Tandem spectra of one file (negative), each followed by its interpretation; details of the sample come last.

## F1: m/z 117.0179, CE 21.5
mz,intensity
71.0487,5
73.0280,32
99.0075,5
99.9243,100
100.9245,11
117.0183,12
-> Reads as inorganic or metal-containing ion. (p = 0.80) The spectrum may be mixed. Retention 1594 s.

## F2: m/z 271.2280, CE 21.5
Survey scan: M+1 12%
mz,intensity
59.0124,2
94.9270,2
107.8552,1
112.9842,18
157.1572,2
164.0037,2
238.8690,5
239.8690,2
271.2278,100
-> Ion formula probably C16H31O3-. A better scan would help confirm this. Retention 1594 s.

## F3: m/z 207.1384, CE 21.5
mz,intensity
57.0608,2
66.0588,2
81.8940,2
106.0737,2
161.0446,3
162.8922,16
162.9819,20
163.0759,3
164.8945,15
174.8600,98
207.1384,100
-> Ion formula probably C13H19O2-. Possibly formed in the source. The spectrum may be mixed. Retention 1594 s.

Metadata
Sample origin: Solanum lycopersicum
Mass spectrometer: Thermo Q Exactive Plus Orbitrap
Treatment: hypoxia (48 h waterlogging)
Strain: Moneymaker
Material: roots
Extract: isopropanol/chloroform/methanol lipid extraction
Method: C30 reversed phase, negative mode
Run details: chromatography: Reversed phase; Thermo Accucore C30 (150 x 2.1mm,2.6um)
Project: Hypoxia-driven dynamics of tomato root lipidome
